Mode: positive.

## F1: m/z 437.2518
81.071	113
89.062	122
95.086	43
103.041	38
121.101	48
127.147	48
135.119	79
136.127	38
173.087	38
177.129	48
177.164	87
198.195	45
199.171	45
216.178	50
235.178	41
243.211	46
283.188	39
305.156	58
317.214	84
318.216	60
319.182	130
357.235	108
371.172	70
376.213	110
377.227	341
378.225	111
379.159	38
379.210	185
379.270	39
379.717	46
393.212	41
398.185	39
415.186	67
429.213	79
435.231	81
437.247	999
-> Tentative composition C22H38NaO7+. Another ion of the same compound would help confirm this. Observed at 351 s.

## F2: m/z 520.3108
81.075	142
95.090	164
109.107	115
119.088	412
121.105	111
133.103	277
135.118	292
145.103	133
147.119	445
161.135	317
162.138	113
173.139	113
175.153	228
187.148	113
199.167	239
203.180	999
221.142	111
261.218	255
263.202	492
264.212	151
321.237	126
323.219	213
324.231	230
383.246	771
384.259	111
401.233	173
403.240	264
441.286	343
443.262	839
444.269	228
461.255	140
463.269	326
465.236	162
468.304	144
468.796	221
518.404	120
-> Tentative composition C25H46NO10+. A better scan would help confirm this. Observed at 352 s.

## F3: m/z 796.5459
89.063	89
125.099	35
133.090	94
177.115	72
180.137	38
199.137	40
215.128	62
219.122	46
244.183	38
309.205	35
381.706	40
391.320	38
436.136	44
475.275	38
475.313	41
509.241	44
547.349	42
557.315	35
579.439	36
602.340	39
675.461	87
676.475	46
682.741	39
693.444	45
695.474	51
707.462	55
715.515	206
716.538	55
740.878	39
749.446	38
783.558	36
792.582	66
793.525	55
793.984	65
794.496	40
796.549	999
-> Tentative composition C42H80NNaO9P+. Another ion of the same compound would help confirm this. Observed at 352 s.

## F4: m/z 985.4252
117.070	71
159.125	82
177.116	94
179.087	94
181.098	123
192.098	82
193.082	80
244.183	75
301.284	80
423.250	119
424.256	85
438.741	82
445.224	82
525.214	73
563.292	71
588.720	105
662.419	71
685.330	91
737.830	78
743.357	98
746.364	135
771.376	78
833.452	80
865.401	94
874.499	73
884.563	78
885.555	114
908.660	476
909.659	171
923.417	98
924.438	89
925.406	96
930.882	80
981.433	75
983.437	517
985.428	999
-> Losses from the precursor: C2H4O2 to 925.406. Low-mass fragments fit 117.070 C9H9+. No confident formula. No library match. Observed at 352 s.

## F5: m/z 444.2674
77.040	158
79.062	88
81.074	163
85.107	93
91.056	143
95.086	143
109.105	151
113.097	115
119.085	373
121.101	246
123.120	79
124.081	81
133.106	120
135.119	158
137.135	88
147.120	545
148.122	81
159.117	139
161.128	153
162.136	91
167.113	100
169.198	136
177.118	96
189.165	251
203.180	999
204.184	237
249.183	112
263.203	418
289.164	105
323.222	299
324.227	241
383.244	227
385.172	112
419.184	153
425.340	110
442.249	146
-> Low-mass fragments fit 159.117 C12H15+, 121.101 C9H13+, 119.085 C9H11+, 95.086 C7H11+. No confident formula. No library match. Observed at 353 s.

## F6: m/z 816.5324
89.063	192
105.071	74
133.088	192
147.083	107
165.079	61
171.139	825
172.143	74
181.103	72
195.112	69
197.120	101	C14H15N+•
199.147	64	C15H19+
211.149	90
215.130	561	C14H17NO+•
241.147	64
281.245	144
282.199	61
297.247	145
429.292	94
457.290	69
515.330	64
579.306	101
625.918	82
697.377	66
698.076	62
732.541	190
733.560	115
737.502	999	C38H73O13+ (loss of CH5NO3)
738.508	446
739.489	77
753.369	62
757.396	83
759.365	64
813.521	67
814.382	94
814.524	70
816.528	647
-> Ion formula C39H78NO16+; adduct and structure open. A better scan would help confirm this. Confidence 0.91. Observed at 354 s.

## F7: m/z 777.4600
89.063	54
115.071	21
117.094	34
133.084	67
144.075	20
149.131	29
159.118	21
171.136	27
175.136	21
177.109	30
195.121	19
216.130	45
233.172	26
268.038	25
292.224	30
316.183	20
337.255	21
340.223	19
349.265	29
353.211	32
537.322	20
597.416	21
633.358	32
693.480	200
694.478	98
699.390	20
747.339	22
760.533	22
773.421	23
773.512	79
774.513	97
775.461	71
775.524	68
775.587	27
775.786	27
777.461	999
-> Tentative composition C37H70NaO15+. Another ion of the same compound would help confirm this. Observed at 355 s.

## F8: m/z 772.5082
89.062	240
117.091	127	C6H13O2+
123.125	90
133.088	307
135.089	96
171.139	999
173.140	119
175.131	182
177.114	475
178.116	94
195.119	104
197.118	100	C14H15N+•
215.130	610	C14H17NO+•
216.131	119
233.173	176	C12H25O4+
253.195	94	C19H25+
259.139	92
285.165	119	C22H21+
297.243	160	C18H33O3+
298.255	117
337.244	96
349.252	115	C25H33O+
385.179	168	C26H25O3+
688.525	219
689.518	147
693.475	678	C36H69O12+ (loss of CH5NO3)
694.476	428	C35H68NO12+ (loss of C2H6O3)
695.491	135	C36H71O12+ (loss of CH3NO3)
768.353	119
768.499	151
769.348	162
769.397	182
769.474	121
770.397	147
770.483	108
772.507	813	C37H74NO15+ precursor
-> Tentative composition C37H74NO15+. A better scan would help confirm this. Confidence 0.75. Observed at 355 s.

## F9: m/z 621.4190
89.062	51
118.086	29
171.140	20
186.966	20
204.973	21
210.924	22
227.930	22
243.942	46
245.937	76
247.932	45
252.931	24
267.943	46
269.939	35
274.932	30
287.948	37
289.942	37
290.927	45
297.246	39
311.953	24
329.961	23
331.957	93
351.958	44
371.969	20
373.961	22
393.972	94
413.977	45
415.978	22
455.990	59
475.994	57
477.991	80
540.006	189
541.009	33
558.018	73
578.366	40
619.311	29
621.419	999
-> Tentative composition C30H62NaO11+. Another ion of the same compound would help confirm this. Observed at 356 s.

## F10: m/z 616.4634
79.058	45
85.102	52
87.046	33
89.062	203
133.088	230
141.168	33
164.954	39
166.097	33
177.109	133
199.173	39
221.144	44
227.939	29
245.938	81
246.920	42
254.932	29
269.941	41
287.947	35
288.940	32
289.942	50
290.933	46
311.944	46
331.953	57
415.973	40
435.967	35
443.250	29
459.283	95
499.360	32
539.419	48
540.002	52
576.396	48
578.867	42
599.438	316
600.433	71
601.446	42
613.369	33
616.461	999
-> Tentative composition C30H66NO11+. Observed at 356 s.

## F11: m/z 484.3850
85.102	74
89.061	467
90.067	35
99.120	45
133.064	27
133.088	383
134.093	22
135.094	24
141.163	22
148.003	20
169.946	25
177.112	146
178.120	25
185.195	51
221.138	67	C10H21O5+
223.151	31
229.215	47	C14H29O2+
239.152	25
265.163	38
273.244	67
283.174	26
327.204	292
328.206	30
379.315	20
383.163	24
423.334	70
435.523	21
446.287	71
446.792	46
446.833	20
459.544	27
467.359	999	C24H51O8+ (loss of NH3)
468.362	250
469.362	78
481.255	22
484.386	683	C24H54NO8+ precursor
-> Tentative composition C24H54NO8+. A better scan would help confirm this. Confidence 0.68. Observed at 358 s.

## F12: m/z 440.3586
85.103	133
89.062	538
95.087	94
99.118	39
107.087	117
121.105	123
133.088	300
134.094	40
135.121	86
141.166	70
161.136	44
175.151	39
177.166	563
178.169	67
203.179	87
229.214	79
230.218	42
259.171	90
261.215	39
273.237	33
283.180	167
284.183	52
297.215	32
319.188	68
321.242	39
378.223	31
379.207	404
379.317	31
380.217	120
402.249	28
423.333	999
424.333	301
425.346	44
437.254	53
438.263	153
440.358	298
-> Tentative composition C22H50NO7+. A better scan would help confirm this. Observed at 359 s.

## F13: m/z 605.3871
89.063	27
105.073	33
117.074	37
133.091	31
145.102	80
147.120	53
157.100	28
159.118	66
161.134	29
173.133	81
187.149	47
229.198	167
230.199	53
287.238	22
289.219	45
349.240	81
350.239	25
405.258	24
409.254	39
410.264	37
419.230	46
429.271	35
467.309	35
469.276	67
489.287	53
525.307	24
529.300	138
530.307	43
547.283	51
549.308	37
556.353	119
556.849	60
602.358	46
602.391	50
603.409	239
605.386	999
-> Ion formula C29H58NaO11+; adduct and structure open. Another ion of the same compound would help confirm this. Observed at 360 s.

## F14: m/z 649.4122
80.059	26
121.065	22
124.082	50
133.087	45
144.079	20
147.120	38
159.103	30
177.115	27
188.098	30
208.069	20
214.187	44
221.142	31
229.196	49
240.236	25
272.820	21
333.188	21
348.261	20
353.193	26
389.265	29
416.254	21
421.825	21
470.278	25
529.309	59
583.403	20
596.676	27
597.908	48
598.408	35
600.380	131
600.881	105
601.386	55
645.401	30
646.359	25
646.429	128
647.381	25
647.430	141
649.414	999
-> Tentative composition C31H62NaO12+. Another ion of the same compound would help confirm this. Observed at 360 s.

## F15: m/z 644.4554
87.047	63
89.062	289
119.086	52	C9H11+
133.086	210
213.187	999
214.188	62
221.138	87	C10H21O5+
276.151	52
281.245	56	C18H33O2+
297.240	63	C18H33O3+
298.244	77
328.145	52
385.181	87
386.163	48
402.727	54
423.198	68
439.169	51
529.302	59
547.302	54
561.332	78
561.399	988	C30H57O9+ (loss of CH9NO3)
562.403	479
563.443	62
596.488	47
597.904	98
600.391	63	C28H58NO12+ (loss of C3H8)
600.884	114
601.378	70
601.894	57
607.454	67
627.046	49
627.431	115	C31H63O12+ (loss of NH3)
641.313	168
641.389	79
642.330	68
644.458	482	C31H66NO12+ precursor
-> Likely formula C31H62O12 ([M+NH4]+, ion C31H66NO12+). A better scan would help confirm this. Confidence 0.89. Observed at 360 s.
Structure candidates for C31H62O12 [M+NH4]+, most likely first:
CCCCCCCCCCC(=O)OCCOCCOCCOCCOCCOCCOCCOCCOCCOCCO (in silico), p=0.15
not listed, p=0.85

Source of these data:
Source: Homo sapiens
MS platform: maXis
Study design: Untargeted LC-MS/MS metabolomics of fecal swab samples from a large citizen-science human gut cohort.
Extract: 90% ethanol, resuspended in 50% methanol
Material: feces
Study: AmericanGut3K dataset
MassIVE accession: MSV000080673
